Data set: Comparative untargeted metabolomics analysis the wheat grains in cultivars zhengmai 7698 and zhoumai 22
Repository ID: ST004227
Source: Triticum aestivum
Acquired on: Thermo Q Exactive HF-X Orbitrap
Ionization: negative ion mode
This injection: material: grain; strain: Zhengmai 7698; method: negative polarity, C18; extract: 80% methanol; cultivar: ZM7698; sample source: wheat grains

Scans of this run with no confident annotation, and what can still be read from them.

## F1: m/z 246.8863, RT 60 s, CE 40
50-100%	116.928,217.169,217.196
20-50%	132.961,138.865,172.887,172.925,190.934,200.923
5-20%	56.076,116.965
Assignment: Reads as inorganic or metal-containing ion. The spectrum may be mixed.

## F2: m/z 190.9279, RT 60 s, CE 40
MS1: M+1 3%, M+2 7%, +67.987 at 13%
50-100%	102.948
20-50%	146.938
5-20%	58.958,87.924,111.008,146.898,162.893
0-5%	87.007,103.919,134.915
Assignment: Reads as inorganic or metal-containing ion.

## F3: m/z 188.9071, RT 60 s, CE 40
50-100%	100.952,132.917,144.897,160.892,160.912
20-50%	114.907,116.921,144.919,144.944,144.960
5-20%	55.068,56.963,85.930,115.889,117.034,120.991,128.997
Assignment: Reads as inorganic or metal-containing ion. The spectrum may be mixed.

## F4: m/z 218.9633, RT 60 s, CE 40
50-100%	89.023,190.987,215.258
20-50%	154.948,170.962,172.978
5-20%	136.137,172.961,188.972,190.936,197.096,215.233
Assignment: Reads as inorganic or metal-containing ion. The spectrum may be mixed.

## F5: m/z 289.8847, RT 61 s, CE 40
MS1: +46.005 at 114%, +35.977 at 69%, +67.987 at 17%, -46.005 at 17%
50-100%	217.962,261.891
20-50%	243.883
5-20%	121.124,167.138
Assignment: Reads as inorganic or metal-containing ion.

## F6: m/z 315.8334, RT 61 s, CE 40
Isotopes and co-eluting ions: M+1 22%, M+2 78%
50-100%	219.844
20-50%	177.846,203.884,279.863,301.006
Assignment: Reads as inorganic or metal-containing ion.

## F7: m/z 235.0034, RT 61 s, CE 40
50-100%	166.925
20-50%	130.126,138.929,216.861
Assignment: Reads as inorganic or metal-containing ion. The spectrum may be mixed.

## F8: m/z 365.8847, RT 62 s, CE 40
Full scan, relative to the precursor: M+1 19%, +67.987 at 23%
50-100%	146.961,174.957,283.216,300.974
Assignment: Reads as inorganic or metal-containing ion.

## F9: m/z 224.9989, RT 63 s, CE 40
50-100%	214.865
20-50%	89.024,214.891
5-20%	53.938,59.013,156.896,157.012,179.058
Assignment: No annotation. The spectrum may be mixed.

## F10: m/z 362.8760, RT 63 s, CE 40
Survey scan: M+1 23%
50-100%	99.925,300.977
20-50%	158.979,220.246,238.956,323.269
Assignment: Reads as inorganic or metal-containing ion.

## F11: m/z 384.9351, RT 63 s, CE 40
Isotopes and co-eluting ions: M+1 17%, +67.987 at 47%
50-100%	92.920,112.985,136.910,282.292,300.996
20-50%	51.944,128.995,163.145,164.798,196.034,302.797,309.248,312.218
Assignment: Reads as inorganic or metal-containing ion. This scan alone may not settle the call.

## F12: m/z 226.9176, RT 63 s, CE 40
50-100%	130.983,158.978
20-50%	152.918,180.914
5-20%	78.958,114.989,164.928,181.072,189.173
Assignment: Reads as inorganic or metal-containing ion. The spectrum may be mixed.

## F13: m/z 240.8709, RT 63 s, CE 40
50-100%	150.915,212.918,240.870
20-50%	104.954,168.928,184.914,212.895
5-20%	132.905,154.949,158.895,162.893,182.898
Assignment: Reads as inorganic or metal-containing ion. The spectrum may be mixed.

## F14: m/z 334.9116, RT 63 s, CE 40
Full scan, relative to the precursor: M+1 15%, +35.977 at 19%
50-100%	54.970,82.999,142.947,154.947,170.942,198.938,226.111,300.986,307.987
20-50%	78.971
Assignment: Reads as inorganic or metal-containing ion.

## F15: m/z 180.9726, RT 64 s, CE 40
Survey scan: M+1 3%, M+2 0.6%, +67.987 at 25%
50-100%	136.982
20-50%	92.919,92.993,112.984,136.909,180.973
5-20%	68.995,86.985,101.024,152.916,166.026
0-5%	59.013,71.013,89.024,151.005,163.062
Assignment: Reads as inorganic or metal-containing ion.

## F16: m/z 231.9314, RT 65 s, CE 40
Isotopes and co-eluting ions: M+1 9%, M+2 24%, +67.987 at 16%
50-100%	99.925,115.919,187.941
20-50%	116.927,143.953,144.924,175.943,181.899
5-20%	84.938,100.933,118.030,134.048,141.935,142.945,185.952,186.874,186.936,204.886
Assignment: Reads as inorganic or metal-containing ion.

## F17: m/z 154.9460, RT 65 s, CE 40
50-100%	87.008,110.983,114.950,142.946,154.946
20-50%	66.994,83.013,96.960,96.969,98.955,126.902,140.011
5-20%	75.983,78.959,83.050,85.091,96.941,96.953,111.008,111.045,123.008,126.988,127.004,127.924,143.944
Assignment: Not annotated. The spectrum may be mixed.

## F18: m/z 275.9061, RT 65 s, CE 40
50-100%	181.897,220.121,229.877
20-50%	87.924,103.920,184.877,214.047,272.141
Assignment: Reads as inorganic or metal-containing ion. The spectrum may be mixed.

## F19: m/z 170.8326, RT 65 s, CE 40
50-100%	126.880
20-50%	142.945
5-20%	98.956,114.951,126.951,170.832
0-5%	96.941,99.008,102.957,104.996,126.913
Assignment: Reads as inorganic or metal-containing ion. The spectrum may be mixed.
